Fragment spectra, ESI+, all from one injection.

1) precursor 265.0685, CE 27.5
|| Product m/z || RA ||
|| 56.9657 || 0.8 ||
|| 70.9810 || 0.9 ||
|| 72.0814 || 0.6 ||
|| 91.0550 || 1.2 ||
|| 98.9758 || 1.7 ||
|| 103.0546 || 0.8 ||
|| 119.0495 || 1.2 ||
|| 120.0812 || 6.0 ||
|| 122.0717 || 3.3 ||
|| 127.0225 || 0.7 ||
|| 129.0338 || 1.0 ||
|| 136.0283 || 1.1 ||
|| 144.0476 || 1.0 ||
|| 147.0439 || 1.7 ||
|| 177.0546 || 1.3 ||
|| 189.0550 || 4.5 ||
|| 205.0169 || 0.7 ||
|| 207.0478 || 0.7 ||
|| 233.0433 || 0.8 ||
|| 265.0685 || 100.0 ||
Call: Mass differences fit CH4O to 233.0433. Fragments with one fitting formula: 122.0717 C6H8N3+, 103.0546 C8H7+, 72.0814 C4H10N+. No confident formula. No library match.

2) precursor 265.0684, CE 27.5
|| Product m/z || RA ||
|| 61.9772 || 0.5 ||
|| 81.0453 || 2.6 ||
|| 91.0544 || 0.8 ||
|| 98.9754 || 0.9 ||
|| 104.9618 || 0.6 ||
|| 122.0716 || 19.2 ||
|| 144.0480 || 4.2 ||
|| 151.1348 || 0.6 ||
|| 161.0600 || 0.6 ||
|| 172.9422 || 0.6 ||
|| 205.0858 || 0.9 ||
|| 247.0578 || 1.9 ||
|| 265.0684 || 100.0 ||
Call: Fragments with one fitting formula: 122.0716 C6H8N3+, 81.0453 C4H5N2+. Ranked ion formulas (unconfirmed): C9H9N6O4+ 0.11. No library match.

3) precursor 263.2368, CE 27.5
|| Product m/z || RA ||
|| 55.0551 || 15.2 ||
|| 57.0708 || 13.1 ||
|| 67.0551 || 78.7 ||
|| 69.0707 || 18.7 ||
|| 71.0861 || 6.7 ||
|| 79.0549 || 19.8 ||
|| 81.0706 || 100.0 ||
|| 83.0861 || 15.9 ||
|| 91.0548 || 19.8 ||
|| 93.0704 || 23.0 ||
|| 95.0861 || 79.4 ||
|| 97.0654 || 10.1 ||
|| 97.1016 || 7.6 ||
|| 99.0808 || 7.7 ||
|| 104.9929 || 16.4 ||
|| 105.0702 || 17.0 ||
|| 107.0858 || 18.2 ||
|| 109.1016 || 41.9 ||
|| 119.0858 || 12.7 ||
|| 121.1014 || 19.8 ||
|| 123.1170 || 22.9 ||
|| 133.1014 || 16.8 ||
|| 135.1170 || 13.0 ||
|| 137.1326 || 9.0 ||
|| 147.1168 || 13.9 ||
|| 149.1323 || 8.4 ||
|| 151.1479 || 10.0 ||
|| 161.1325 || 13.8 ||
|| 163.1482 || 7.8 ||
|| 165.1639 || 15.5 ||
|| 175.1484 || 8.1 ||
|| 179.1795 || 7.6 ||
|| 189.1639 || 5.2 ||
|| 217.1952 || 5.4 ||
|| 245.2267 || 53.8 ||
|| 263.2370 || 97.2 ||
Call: Mass differences fit H2O to 245.2267. Main product ions: 95.0861 C7H11+, 81.0706 C6H9+, 67.0551 C5H7+. The ion is C18H31O+. Class: Fatty Acyls. (p = 1.00).

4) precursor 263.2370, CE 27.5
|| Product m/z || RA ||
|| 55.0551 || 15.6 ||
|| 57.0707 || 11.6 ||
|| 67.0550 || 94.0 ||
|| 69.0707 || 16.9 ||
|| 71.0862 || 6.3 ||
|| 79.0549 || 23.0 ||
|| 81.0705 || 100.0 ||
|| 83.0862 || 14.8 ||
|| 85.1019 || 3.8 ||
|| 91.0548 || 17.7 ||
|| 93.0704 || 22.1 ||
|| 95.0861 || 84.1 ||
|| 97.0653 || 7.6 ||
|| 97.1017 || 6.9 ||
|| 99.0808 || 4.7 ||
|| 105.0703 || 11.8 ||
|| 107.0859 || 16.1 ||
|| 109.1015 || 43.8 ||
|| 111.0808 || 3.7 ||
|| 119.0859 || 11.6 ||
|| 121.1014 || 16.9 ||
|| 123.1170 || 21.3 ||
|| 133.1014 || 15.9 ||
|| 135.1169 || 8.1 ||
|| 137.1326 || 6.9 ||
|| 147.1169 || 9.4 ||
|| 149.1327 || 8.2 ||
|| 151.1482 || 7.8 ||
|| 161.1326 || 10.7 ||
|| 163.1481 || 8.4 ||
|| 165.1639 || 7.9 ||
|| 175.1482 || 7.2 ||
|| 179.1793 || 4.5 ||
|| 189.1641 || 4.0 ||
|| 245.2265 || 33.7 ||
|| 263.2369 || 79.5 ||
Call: Mass differences fit H2O to 245.2265. Main product ions: 245.2265 C18H29+, 109.1015 C8H13+, 95.0861 C7H11+, 81.0705 C6H9+, 79.0549 C6H7+, 67.0550 C5H7+. The ion is C18H31O+. Class: Fatty Acyls. (p = 1.00).

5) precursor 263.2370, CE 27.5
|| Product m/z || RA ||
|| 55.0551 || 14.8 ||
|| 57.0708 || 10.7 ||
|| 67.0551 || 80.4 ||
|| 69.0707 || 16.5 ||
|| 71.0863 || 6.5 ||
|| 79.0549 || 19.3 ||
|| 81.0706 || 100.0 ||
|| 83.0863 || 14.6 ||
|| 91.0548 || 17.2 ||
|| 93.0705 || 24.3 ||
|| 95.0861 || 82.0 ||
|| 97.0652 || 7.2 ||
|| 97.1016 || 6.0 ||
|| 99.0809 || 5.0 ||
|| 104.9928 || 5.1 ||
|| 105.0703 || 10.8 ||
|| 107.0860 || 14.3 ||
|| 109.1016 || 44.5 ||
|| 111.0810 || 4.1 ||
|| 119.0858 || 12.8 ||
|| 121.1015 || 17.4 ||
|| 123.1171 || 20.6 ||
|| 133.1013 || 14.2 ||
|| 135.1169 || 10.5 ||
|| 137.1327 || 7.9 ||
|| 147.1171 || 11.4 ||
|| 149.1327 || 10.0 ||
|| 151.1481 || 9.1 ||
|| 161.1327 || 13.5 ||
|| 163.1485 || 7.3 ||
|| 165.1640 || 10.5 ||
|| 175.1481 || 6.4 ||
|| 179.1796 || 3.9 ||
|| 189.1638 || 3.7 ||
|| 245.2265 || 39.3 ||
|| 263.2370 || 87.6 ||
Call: Mass differences fit H2O to 245.2265. Fragment formulas: 245.2265 C18H29+, 109.1016 C8H13+, 95.0861 C7H11+, 93.0705 C7H9+, 81.0706 C6H9+, 67.0551 C5H7+. The ion is C18H31O+. Class: Fatty Acyls. (p = 1.00).

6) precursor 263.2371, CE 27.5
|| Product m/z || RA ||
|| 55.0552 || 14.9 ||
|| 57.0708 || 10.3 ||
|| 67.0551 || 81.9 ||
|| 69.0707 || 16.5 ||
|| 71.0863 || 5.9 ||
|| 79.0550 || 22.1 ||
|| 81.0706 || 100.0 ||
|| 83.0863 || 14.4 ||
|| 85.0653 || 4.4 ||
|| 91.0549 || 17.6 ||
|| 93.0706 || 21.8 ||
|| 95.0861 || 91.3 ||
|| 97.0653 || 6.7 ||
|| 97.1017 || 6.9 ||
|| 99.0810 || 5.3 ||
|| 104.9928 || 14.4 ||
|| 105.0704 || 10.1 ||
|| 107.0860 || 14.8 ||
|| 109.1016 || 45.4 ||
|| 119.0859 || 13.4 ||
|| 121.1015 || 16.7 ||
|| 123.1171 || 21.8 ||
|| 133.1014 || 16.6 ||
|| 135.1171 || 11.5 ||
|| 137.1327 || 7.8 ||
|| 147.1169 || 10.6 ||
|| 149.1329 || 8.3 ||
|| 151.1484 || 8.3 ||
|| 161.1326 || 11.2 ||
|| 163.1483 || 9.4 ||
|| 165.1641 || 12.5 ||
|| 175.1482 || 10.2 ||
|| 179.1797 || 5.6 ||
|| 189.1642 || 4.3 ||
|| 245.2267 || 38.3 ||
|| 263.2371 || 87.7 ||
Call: Mass differences fit H2O to 245.2267. Fragments: 109.1016 C8H13+, 95.0861 C7H11+, 81.0706 C6H9+, 67.0551 C5H7+. The ion is C18H31O+. Class: Fatty Acyls. (p = 1.00).

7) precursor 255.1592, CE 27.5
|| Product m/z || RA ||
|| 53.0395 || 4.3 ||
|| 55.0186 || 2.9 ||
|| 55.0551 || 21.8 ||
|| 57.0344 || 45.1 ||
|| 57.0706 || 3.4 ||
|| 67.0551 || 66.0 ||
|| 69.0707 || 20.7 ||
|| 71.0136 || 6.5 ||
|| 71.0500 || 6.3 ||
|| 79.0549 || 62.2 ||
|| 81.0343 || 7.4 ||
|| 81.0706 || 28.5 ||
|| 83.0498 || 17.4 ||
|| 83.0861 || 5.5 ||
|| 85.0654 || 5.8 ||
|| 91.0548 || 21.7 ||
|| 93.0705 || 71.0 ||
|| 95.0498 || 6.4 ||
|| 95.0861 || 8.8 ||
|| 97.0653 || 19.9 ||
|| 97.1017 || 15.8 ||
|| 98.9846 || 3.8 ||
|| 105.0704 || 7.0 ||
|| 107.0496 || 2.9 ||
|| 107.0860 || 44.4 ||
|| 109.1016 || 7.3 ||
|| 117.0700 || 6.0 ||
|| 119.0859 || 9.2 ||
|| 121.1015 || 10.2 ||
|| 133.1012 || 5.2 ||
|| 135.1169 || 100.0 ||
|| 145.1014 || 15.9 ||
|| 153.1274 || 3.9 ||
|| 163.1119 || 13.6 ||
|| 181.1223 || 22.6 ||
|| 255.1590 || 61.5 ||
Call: Fragment formulas: 135.1169 C10H15+, 93.0705 C7H9+. C14H23O4+; most likely C14H22O4 as [M+H]+. No structure assigned. (p = 0.72).

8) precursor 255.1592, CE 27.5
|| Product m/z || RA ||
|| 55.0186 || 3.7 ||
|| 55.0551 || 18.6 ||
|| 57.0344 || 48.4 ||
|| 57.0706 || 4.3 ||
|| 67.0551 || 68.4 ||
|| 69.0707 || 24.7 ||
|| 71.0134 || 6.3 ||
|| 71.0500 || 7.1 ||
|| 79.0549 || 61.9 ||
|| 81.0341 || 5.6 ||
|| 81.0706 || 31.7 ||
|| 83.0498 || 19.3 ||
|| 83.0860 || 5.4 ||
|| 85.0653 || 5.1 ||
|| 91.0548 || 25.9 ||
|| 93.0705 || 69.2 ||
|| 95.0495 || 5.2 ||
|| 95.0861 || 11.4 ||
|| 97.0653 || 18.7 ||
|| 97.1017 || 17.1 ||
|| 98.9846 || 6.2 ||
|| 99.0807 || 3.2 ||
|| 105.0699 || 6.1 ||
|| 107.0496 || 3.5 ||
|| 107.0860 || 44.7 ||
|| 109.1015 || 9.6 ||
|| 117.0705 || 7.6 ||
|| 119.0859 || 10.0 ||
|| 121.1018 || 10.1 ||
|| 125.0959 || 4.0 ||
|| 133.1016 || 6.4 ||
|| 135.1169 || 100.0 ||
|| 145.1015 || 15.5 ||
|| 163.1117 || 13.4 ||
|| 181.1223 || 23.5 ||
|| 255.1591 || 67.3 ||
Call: Fragments: 135.1169 C10H15+, 107.0860 C8H11+, 93.0705 C7H9+, 79.0549 C6H7+, 67.0551 C5H7+, 57.0344 C3H5O+. C14H23O4+; most likely C14H22O4 as [M+H]+. No structure assigned. (p = 0.72).

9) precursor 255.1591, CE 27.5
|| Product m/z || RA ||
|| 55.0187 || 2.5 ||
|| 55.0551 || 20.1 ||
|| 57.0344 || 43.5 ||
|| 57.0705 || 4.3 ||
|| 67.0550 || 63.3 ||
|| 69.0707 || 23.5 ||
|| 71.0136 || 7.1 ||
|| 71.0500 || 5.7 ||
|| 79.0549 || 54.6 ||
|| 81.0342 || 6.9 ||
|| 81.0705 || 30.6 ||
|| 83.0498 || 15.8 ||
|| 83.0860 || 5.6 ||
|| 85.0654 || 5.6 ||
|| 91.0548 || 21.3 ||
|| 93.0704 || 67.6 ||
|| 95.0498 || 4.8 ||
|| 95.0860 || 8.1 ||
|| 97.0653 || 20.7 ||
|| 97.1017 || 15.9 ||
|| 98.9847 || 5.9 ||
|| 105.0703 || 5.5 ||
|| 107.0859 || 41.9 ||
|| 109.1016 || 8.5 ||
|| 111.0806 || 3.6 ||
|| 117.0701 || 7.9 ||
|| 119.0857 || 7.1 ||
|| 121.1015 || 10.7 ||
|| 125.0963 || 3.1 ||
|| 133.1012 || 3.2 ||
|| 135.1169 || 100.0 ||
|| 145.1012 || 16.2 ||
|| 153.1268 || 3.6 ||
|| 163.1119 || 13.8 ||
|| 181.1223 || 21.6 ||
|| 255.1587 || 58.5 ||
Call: Main product ions: 135.1169 C10H15+, 107.0859 C8H11+, 93.0704 C7H9+, 79.0549 C6H7+, 67.0550 C5H7+, 57.0344 C3H5O+. C14H23O4+; most likely C14H22O4 as [M+H]+. No structure assigned. (p = 0.72).

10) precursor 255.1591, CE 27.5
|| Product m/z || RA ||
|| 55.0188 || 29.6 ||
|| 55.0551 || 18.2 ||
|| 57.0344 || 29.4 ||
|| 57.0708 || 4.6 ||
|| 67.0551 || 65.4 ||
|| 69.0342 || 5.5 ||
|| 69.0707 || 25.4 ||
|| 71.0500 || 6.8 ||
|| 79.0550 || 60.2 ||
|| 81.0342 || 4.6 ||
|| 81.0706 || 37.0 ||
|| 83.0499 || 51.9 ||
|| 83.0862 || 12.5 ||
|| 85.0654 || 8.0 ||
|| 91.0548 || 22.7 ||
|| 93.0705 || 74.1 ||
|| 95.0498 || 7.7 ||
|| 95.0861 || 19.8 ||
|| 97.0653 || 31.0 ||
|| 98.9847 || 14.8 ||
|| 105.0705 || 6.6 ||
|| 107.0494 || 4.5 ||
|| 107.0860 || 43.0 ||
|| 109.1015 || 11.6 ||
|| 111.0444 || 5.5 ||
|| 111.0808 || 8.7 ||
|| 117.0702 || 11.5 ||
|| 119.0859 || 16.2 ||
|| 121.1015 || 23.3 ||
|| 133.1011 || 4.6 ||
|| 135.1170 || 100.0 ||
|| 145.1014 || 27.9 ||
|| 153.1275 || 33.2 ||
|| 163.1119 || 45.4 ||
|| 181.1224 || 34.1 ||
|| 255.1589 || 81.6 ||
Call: Mass differences fit C6H10O4 to 109.1015. Main product ions: 135.1170 C10H15+, 93.0705 C7H9+. C14H23O4+; most likely C14H22O4 as [M+H]+. No structure assigned. (p = 0.71).

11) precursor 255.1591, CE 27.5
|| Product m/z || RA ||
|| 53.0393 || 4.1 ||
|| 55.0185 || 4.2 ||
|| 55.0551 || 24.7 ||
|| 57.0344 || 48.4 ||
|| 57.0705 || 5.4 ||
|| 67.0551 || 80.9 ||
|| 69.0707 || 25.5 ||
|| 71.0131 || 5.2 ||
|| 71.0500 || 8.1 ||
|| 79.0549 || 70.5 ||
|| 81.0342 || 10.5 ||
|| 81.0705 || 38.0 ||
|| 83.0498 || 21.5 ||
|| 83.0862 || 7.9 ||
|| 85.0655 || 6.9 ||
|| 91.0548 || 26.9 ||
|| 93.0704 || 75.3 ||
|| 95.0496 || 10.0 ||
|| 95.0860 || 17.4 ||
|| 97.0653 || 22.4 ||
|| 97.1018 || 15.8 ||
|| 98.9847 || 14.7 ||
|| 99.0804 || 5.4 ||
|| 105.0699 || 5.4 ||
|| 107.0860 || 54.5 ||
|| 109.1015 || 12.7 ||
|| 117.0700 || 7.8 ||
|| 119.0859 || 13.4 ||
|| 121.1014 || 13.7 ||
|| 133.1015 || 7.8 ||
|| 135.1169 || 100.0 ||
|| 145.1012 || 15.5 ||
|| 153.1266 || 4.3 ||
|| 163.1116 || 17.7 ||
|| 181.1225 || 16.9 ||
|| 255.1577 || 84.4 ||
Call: Mass differences fit C6H10O4 to 109.1015. Fragments with one fitting formula: 163.1116 C11H15O+, 135.1169 C10H15+, 107.0860 C8H11+, 97.0653 C6H9O+, 93.0704 C7H9+, 91.0548 C7H7+, 83.0498 C5H7O+, 81.0705 C6H9+. Often a marker: 91.0548 (benzyl or tropylium); isomers are possible. No confident formula. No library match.

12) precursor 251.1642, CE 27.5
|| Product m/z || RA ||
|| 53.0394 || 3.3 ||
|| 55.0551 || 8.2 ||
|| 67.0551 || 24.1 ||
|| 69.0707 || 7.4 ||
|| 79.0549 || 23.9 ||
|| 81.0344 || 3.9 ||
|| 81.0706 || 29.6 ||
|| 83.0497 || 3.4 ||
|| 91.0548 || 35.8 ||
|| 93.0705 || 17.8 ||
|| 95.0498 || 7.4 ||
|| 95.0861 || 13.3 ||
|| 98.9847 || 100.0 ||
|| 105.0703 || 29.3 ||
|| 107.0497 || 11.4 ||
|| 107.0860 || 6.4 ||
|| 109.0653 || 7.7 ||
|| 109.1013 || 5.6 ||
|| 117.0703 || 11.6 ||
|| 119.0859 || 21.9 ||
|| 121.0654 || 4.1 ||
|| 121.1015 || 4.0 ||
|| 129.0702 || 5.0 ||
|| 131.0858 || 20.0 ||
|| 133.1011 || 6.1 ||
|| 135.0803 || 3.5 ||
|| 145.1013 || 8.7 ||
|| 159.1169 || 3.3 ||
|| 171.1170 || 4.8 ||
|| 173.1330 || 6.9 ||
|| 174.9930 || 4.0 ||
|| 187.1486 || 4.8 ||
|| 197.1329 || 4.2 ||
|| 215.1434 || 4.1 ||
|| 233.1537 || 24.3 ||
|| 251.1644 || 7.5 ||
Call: Mass differences fit H2O to 233.1537. Fragment formulas: 233.1537 C15H21O2+, 105.0703 C8H9+, 91.0548 C7H7+, 81.0706 C6H9+, 79.0549 C6H7+, 67.0551 C5H7+. The ion is C15H23O3+. (p = 1.00).

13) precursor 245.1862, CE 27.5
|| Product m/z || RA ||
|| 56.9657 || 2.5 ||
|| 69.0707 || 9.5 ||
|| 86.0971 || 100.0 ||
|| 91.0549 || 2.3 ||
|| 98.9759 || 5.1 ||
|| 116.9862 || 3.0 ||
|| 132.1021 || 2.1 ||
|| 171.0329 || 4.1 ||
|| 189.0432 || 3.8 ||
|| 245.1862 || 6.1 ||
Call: Main product ions: 86.0971 C5H12N+, 69.0707 C5H9+. Tentatively H-Leu-Ile-OH, CCC(C)C(NC(=O)C(N)CC(C)C)C(=O)O or a related isomer (C12H24N2O3, [M+H]+). Class: Carboxylic acids and derivatives. (p = 0.52).
Structure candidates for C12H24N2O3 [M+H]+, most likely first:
  Isoleucylisoleucine, CCC(C)C(N)C(=O)NC(C(=O)O)C(C)CC, p=6%
  Leucylleucine, CC(C)CC(N)C(=O)NC(CC(C)C)C(=O)O, p=5%
  H-Leu-Ile-OH, CCC(C)C(NC(=O)C(N)CC(C)C)C(=O)O, p=5%
  H-Ile-Leu-OH, CCC(C)C(N)C(=O)NC(CC(C)C)C(=O)O, p=4%
  something else, p=80%

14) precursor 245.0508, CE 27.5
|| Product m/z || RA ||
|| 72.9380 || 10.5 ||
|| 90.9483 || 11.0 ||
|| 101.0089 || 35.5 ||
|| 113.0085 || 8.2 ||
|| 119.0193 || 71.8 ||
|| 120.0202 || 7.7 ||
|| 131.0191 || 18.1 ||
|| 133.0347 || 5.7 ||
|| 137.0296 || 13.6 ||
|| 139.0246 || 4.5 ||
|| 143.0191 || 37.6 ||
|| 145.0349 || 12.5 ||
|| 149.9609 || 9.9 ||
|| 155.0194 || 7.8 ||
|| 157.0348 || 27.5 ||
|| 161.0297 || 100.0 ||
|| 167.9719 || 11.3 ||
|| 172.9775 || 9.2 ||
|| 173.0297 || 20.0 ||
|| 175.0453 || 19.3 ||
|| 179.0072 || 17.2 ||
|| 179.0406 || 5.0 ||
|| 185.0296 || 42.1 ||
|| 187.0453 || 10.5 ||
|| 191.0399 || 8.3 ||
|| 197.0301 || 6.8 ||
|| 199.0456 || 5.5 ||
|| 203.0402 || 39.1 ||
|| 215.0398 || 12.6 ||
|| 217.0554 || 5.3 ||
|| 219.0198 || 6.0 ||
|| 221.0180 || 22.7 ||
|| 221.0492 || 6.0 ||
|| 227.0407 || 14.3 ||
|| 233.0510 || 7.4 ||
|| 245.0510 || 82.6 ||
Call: Mass differences fit H2O to 227.0407, CH2O to 215.0398, C2H2O to 203.0402, C2H4O2 to 185.0296. No confident formula. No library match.

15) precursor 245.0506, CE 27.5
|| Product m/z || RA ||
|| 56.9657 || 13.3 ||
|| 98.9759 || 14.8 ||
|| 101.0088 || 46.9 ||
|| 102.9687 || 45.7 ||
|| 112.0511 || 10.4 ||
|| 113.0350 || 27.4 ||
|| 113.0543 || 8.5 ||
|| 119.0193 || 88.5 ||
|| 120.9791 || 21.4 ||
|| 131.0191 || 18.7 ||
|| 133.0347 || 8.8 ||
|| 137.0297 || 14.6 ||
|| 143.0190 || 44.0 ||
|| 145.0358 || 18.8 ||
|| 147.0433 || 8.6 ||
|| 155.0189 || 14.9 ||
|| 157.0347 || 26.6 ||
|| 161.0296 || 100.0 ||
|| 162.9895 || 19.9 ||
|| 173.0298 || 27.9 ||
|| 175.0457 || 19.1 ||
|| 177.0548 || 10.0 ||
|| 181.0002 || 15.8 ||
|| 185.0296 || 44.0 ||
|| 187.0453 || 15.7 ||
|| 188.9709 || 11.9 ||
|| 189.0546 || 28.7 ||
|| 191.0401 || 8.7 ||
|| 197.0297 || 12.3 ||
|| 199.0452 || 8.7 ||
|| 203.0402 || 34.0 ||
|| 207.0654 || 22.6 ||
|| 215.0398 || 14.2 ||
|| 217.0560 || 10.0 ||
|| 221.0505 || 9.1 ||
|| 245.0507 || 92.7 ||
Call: Mass differences fit CH2O to 215.0398, C2H2O to 203.0402, C2H4O2 to 185.0296. Fragments with one fitting formula: 113.0350 C4H5N2O2+, 112.0511 C4H6N3O+. No confident formula. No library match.

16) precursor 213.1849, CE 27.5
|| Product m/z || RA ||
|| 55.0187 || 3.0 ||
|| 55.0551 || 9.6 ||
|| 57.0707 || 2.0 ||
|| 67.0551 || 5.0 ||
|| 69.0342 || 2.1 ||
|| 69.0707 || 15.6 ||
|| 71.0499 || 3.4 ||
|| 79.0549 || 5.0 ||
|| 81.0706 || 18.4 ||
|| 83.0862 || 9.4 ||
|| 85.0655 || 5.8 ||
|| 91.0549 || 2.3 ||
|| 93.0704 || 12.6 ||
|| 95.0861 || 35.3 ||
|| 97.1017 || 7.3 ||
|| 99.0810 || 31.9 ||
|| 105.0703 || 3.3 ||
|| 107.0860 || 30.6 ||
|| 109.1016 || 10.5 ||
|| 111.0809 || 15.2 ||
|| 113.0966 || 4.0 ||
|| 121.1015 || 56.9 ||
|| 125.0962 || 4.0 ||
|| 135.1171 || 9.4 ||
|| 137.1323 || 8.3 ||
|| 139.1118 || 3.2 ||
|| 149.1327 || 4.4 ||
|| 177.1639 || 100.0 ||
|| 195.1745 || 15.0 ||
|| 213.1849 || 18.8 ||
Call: Mass differences fit H2O to 195.1745, 2 H2O to 177.1639. Assigned ions: 177.1639 C13H21+, 95.0861 C7H11+. C13H25O2+; most likely C13H24O2 as [M+H]+. No structure assigned. (p = 0.89).

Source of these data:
Study organism: Gardenia jasminoides
Acquired on: Q Exactive
Project: Reference metabolome of Gardenia jasminoides, several tissues, redundant spectra removed
